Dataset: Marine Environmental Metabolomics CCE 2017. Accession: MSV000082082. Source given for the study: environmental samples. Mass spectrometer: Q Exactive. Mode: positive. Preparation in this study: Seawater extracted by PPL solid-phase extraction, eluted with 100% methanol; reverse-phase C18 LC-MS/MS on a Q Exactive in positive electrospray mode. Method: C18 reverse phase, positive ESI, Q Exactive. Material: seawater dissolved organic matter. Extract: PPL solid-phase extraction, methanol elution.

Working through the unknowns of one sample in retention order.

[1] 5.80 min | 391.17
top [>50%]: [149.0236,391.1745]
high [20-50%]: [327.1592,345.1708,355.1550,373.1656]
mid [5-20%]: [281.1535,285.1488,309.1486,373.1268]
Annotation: Likely calcium adduct ion: CaC16H33NO5S+.

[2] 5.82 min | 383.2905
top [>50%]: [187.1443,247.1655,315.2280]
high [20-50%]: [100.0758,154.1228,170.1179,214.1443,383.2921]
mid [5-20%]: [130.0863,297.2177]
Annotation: Low-mass fragments fit 170.1179 C9H16NO2+, 154.1228 C9H16NO+, 130.0863 C6H12NO2+, 100.0758 C5H10NO+.

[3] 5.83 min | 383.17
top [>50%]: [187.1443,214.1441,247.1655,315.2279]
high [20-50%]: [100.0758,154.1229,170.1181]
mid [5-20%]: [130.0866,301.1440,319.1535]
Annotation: Low-mass fragments fit 170.1181 C9H16NO2+, 154.1229 C9H16NO+, 130.0866 C6H12NO2+, 100.0758 C5H10NO+.

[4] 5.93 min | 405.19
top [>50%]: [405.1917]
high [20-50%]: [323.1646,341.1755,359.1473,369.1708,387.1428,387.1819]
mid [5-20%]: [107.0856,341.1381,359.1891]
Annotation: Low-mass fragments fit 107.0856 C8H11+.

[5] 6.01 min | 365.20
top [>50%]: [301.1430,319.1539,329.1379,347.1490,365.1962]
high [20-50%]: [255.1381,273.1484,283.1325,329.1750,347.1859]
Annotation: Likely calcium adduct ion: CaC16H36NO3Cl+.

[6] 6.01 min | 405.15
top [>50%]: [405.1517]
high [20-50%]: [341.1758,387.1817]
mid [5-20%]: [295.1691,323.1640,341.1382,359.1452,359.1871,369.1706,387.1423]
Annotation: Likely calcium adduct ion: CaC16H31NO6S+.

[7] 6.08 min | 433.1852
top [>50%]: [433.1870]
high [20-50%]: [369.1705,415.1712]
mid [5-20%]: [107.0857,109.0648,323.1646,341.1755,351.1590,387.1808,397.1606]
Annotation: Low-mass fragments fit 109.0648 C7H9O+, 107.0857 C8H11+.

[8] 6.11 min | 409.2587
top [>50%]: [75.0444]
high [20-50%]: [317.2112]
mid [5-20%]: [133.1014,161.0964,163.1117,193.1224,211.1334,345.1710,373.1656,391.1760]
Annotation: Low-mass fragments fit 163.1117 C11H15O+, 75.0444 C3H7O2+.

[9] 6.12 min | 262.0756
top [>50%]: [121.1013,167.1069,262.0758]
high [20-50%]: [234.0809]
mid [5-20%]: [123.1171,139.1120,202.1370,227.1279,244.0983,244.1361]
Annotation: Reads as metal adduct ion.

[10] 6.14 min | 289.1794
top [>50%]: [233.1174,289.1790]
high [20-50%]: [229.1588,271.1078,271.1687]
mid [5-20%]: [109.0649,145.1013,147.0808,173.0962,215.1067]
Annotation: Low-mass fragments fit 109.0649 C7H9O+.

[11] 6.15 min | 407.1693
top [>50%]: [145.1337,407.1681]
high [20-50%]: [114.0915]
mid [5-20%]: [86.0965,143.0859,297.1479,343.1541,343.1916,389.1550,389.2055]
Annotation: Reads as metal adduct ion.

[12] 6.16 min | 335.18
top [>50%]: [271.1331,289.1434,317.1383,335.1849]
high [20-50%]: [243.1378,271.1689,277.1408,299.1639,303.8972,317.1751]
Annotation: Likely calcium adduct ion: CaC14H33NO3S+.

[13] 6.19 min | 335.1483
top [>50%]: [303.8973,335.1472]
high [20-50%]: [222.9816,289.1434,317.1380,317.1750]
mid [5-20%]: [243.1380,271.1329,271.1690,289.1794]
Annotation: Unknown.

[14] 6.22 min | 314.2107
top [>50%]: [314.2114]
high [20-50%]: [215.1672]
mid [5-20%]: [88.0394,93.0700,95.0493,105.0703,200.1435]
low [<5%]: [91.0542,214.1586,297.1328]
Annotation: Low-mass fragments fit 105.0703 C8H9+, 95.0493 C6H7O+, 93.0700 C7H9+, 91.0542 C7H7+, 88.0394 C3H6NO2+.

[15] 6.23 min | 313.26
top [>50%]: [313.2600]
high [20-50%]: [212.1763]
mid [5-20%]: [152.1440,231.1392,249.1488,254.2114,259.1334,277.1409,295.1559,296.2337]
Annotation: Low-mass fragments fit 152.1440 C10H18N+.

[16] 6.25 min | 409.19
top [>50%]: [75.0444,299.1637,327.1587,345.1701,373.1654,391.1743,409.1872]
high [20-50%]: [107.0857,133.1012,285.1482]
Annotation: Likely calcium adduct ion: CaC17H36NO5Cl+.

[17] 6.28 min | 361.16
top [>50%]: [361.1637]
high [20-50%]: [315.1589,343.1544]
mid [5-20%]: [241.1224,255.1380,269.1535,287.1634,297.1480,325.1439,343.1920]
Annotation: No confident match or formula.

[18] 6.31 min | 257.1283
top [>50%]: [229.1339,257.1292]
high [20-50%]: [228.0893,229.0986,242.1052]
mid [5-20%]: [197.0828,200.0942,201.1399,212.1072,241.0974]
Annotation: Unassigned.

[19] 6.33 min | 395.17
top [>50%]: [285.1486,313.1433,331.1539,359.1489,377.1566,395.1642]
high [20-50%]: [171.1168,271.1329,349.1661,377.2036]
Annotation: Low-mass fragments fit 171.1168 C13H15+.

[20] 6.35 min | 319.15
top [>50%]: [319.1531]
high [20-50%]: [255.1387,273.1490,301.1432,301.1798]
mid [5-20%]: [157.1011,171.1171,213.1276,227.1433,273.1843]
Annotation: Unassigned.

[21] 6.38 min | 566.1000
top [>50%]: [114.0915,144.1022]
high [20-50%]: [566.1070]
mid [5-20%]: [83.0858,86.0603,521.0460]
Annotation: Low-mass fragments fit 144.1022 C7H14NO2+, 114.0915 C6H12NO+, 86.0603 C4H8NO+, 83.0858 C6H11+.

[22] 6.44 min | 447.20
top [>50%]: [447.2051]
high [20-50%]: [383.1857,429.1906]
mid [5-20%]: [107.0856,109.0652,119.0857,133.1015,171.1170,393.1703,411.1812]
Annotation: Low-mass fragments fit 171.1170 C13H15+, 119.0857 C9H11+, 109.0652 C7H9O+, 107.0856 C8H11+.

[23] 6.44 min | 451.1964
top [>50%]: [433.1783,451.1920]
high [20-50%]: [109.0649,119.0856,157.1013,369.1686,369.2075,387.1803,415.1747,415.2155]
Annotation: Low-mass fragments fit 119.0856 C9H11+, 109.0649 C7H9O+.

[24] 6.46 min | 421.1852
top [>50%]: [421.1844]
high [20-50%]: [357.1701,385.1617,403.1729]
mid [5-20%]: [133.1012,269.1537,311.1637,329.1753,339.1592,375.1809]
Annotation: Unknown.

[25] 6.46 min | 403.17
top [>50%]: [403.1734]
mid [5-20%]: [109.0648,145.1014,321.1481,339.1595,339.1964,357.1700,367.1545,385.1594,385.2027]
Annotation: Likely calcium adduct ion: CaC17H33NO5S+.

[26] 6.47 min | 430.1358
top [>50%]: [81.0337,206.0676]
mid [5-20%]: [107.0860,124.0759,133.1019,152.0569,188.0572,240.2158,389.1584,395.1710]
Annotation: Low-mass fragments fit 124.0759 C7H10NO+, 107.0860 C8H11+, 81.0337 C5H5O+.

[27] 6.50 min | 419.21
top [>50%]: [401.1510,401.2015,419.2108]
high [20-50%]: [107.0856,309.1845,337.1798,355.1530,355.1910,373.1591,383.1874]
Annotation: Likely calcium adduct ion: CaC17H36N4O3Cl+.

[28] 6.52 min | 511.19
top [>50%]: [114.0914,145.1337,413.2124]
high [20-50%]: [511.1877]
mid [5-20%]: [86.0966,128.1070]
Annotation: Low-mass fragments fit 145.1337 C7H17N2O+, 128.1070 C7H14NO+, 114.0914 C6H12NO+, 86.0966 C5H12N+. Often a marker: 86.0966 (leucine or isoleucine immonium); isomers are possible.

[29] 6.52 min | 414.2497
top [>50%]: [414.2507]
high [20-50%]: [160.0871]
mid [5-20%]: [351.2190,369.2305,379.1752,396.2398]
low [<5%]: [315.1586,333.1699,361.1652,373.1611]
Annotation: Low-mass fragments fit 160.0871 C9H10N3+.

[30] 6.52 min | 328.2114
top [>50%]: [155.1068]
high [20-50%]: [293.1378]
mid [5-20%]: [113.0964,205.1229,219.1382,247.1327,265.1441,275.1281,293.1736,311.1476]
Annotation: Low-mass fragments fit 155.1068 C9H15O2+, 113.0964 C7H13O+.

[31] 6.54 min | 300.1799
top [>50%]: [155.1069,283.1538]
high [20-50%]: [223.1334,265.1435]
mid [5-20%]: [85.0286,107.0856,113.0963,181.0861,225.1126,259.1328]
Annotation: Low-mass fragments fit 155.1069 C9H15O2+, 113.0963 C7H13O+, 107.0856 C8H11+, 85.0286 C4H5O2+.

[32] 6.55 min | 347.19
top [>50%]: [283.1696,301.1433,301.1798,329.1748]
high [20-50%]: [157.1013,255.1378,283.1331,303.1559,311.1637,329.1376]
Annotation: Unknown.

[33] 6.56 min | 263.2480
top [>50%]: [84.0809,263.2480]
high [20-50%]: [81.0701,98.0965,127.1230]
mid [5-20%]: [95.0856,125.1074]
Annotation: Low-mass fragments fit 127.1230 C7H15N2+, 125.1074 C7H13N2+, 98.0965 C6H12N+, 95.0856 C7H11+, 84.0809 C5H10N+, 81.0701 C6H9+. Often a marker: 84.0809 (lysine or pipecolate immonium); isomers are possible.

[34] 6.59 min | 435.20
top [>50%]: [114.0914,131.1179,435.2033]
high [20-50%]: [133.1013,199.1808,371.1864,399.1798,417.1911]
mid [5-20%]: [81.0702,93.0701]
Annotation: Low-mass fragments fit 131.1179 C6H15N2O+, 114.0914 C6H12NO+, 93.0701 C7H9+, 81.0702 C6H9+.
